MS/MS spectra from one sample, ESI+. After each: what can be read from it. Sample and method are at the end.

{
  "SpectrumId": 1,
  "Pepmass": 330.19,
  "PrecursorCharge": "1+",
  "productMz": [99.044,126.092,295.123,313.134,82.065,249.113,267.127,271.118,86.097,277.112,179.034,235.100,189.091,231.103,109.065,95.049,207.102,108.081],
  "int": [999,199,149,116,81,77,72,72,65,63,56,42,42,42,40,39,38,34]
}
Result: By mass alone: 126.092 C7H12NO+, 99.044 C5H7O2+, 86.097 C5H12N+, 82.065 C5H8N+. Formula: undetermined. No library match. It comes off at 4.2 min.

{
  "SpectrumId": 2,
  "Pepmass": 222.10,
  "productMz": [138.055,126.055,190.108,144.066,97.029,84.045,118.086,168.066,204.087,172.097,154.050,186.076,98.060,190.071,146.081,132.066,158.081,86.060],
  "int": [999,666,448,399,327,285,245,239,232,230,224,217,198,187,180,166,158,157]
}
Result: By mass alone: 168.066 C8H10NO3+, 154.050 C7H8NO3+, 118.086 C5H12NO2+, 98.060 C5H8NO+, 86.060 C4H8NO+, 84.045 C4H6NO+. Formula: undetermined. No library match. It comes off at 0.6 min.

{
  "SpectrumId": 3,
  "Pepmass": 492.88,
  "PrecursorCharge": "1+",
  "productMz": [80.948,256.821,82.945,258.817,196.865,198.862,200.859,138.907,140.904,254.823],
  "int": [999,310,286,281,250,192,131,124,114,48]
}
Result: Likely inorganic or metal-containing ion. Estimated probability 0.80. It comes off at 0.6 min.

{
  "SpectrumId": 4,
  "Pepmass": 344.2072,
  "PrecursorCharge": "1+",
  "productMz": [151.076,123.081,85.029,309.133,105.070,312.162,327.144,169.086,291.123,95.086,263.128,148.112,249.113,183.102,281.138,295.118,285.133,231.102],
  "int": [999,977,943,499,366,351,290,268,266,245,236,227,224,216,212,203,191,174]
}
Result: By mass alone: 169.086 C9H13O3+, 151.076 C9H11O2+, 148.112 C10H14N+, 123.081 C8H11O+, 105.070 C8H9+, 95.086 C7H11+, 85.029 C4H5O2+. Formula: undetermined. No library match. It comes off at 4.8 min.

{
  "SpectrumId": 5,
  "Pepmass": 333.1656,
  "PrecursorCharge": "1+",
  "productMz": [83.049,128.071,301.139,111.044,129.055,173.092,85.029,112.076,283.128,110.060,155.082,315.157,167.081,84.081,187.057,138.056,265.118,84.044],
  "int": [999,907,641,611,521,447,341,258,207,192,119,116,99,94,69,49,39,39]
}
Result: By mass alone: 173.092 C7H13N2O3+, 167.081 C8H11N2O2+, 129.055 C6H9O3+, 128.071 C6H10NO2+, 112.076 C6H10NO+, 111.044 C6H7O2+, 110.060 C6H8NO+, 85.029 C4H5O2+, 84.081 C5H10N+, 83.049 C5H7O+. Formula: undetermined. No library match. It comes off at 1.2 min.

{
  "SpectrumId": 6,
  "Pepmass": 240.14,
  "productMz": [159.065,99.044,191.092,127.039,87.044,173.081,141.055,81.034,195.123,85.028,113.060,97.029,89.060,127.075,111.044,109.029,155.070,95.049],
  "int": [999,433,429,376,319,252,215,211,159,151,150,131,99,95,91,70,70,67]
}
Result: By mass alone: 95.049 C6H7O+, 81.034 C5H5O+. Formula: undetermined. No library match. It comes off at 1.9 min.

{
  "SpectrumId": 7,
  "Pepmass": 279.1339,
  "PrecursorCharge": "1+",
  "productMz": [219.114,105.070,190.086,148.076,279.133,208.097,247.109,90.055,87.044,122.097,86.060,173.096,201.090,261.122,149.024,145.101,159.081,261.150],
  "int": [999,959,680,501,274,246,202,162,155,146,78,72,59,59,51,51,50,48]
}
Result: By mass alone: 145.101 C11H13+, 122.097 C8H12N+, 105.070 C8H9+, 90.055 C3H8NO2+, 87.044 C4H7O2+, 86.060 C4H8NO+. Formula: undetermined. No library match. It comes off at 5.5 min.

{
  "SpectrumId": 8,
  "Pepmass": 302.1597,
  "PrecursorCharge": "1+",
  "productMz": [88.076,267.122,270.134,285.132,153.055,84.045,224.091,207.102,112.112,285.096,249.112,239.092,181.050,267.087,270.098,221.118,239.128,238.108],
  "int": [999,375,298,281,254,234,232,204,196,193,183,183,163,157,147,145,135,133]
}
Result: By mass alone: 153.055 C8H9O3+, 112.112 C7H14N+, 88.076 C4H10NO+, 84.045 C4H6NO+. Formula: undetermined. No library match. It comes off at 4.1 min.

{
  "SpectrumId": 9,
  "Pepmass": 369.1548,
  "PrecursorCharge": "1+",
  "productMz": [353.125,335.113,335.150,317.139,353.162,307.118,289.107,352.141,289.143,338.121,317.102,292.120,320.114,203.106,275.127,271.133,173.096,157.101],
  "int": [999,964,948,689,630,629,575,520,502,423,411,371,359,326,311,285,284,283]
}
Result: Probably not a sample metabolite as such: calcium adduct ion, CaC12H29N2O8+. Estimated probability 0.60. It comes off at 4.2 min.

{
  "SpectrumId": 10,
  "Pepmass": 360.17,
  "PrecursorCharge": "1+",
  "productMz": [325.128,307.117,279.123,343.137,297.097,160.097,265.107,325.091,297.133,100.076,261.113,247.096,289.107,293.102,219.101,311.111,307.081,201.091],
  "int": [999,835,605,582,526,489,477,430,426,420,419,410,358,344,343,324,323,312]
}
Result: By mass alone: 160.097 C7H14NO3+, 100.076 C5H10NO+. Formula: undetermined. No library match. It comes off at 3.7 min.

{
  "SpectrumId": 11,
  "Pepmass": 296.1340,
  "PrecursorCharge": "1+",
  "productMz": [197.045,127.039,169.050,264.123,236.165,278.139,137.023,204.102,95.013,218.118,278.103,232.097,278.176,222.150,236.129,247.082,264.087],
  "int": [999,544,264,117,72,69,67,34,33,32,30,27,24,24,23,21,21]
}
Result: Formula: undetermined. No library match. It comes off at 3.8 min.

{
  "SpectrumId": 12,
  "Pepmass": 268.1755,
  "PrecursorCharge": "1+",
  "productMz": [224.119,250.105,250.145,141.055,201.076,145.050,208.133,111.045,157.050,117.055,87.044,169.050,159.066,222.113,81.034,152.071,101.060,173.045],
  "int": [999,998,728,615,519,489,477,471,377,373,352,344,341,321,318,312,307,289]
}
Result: Formula: undetermined. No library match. It comes off at 1.9 min.

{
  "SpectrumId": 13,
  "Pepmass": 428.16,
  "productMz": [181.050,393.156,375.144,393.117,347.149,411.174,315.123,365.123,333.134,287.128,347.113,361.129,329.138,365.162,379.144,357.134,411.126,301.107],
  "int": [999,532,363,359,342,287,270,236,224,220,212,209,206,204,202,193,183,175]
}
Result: Likely metal adduct ion. Estimated probability 0.74. It comes off at 4.6 min.

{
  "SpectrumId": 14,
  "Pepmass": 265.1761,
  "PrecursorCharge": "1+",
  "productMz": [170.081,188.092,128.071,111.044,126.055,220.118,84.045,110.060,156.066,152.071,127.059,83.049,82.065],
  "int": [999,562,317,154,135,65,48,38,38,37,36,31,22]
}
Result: Formula: undetermined. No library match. It comes off at 1.5 min.

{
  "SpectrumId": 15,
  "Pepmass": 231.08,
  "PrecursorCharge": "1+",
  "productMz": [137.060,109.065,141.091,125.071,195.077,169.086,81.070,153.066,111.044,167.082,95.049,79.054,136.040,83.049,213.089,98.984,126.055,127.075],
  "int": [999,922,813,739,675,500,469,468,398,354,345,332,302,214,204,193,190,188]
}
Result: By mass alone: 169.086 C9H13O3+, 167.082 C8H11N2O2+, 153.066 C7H9N2O2+, 141.091 C8H13O2+, 137.060 C8H9O2+, 127.075 C7H11O2+, 125.071 C6H9N2O+, 111.044 C6H7O2+, 109.065 C7H9O+, 95.049 C6H7O+, 83.049 C5H7O+, 81.070 C6H9+, 79.054 C6H7+. Formula: undetermined. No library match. It comes off at 0.7 min.

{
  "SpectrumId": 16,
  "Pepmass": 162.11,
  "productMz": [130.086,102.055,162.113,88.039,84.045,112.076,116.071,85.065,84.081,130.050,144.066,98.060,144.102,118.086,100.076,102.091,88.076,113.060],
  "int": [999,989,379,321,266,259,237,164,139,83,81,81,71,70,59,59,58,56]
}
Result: By mass alone: 118.086 C5H12NO2+, 116.071 C5H10NO2+, 102.055 C4H8NO2+, 88.076 C4H10NO+, 88.039 C3H6NO2+. Formula: undetermined. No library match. It comes off at 0.7 min.

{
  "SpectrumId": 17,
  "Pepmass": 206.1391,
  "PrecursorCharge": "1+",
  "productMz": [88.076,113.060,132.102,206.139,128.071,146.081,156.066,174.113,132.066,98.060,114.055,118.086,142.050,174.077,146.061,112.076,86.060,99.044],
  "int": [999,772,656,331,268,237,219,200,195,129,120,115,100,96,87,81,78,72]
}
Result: By mass alone: 174.113 C8H16NO3+, 146.081 C6H12NO3+, 132.102 C6H14NO2+, 132.066 C5H10NO3+, 118.086 C5H12NO2+, 88.076 C4H10NO+, 86.060 C4H8NO+. Formula: undetermined. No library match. It comes off at 1.5 min.

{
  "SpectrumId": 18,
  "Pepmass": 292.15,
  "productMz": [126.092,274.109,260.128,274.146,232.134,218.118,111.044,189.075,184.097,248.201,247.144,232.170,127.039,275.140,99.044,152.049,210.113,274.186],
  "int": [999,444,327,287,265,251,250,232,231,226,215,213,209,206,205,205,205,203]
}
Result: By mass alone: 127.039 C6H7O3+, 126.092 C7H12NO+, 111.044 C6H7O2+, 99.044 C5H7O2+. Formula: undetermined. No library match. It comes off at 3.2 min.

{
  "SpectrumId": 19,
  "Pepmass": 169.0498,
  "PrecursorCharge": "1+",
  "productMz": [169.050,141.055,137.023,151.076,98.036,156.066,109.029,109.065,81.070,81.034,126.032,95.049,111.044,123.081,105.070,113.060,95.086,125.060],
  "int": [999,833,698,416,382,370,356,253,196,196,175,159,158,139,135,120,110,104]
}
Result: By mass alone: 141.055 C7H9O3+, 125.060 C7H9O2+, 113.060 C6H9O2+, 111.044 C6H7O2+, 109.065 C7H9O+, 109.029 C6H5O2+, 95.049 C6H7O+, 81.070 C6H9+, 81.034 C5H5O+. Formula: undetermined. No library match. It comes off at 2.7 min.

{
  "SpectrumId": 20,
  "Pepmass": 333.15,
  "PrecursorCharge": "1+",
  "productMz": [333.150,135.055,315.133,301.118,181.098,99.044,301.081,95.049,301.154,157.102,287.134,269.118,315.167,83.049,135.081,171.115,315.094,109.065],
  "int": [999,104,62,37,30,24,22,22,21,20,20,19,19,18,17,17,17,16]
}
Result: By mass alone: 157.102 C12H13+, 135.081 C9H11O+, 109.065 C7H9O+, 99.044 C5H7O2+, 95.049 C6H7O+, 83.049 C5H7O+. Formula: undetermined. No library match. It comes off at 3.8 min.

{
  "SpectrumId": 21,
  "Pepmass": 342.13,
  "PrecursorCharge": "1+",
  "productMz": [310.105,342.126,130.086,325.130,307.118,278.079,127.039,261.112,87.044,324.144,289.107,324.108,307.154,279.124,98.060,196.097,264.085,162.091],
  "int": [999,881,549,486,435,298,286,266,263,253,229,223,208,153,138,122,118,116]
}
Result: Likely metal adduct ion. Estimated probability 0.65. It comes off at 3.4 min.

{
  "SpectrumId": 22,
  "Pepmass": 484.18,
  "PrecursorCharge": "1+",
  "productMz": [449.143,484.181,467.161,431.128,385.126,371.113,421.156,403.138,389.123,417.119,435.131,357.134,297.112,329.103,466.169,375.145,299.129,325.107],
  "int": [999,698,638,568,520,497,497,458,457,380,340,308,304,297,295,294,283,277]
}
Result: Formula: undetermined. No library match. It comes off at 4.2 min.

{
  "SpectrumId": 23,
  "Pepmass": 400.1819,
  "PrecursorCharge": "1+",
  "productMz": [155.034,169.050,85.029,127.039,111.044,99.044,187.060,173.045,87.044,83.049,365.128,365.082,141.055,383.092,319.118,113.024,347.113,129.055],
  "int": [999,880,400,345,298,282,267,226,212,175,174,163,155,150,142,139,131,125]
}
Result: By mass alone: 173.045 C7H9O5+, 169.050 C8H9O4+, 155.034 C7H7O4+, 141.055 C7H9O3+, 129.055 C6H9O3+, 127.039 C6H7O3+, 113.024 C5H5O3+, 111.044 C6H7O2+, 99.044 C5H7O2+, 87.044 C4H7O2+, 85.029 C4H5O2+, 83.049 C5H7O+. Formula: undetermined. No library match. It comes off at 2.0 min.

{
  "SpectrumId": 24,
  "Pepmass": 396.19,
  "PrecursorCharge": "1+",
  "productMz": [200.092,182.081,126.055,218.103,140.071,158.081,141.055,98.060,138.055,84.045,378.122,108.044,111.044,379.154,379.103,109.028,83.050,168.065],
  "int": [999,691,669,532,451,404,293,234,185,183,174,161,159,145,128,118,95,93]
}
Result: By mass alone: 168.065 C8H10NO3+, 158.081 C7H12NO3+, 141.055 C7H9O3+, 140.071 C7H10NO2+, 138.055 C7H8NO2+, 126.055 C6H8NO2+, 111.044 C6H7O2+, 109.028 C6H5O2+, 108.044 C6H6NO+, 98.060 C5H8NO+, 84.045 C4H6NO+, 83.050 C5H7O+. Formula: undetermined. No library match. It comes off at 2.6 min.

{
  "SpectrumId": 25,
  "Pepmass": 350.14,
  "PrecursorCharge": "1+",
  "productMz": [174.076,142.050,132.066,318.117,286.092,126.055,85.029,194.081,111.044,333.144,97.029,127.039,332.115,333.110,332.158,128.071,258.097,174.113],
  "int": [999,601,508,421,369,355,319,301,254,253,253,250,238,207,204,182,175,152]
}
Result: By mass alone: 174.113 C8H16NO3+, 174.076 C7H12NO4+, 142.050 C6H8NO3+, 132.066 C5H10NO3+, 128.071 C6H10NO2+, 127.039 C6H7O3+, 126.055 C6H8NO2+, 111.044 C6H7O2+, 97.029 C5H5O2+, 85.029 C4H5O2+. Formula: undetermined. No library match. It comes off at 2.3 min.

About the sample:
Source given for the study: environmental samples
Mass spectrometer: Q Exactive
Preparation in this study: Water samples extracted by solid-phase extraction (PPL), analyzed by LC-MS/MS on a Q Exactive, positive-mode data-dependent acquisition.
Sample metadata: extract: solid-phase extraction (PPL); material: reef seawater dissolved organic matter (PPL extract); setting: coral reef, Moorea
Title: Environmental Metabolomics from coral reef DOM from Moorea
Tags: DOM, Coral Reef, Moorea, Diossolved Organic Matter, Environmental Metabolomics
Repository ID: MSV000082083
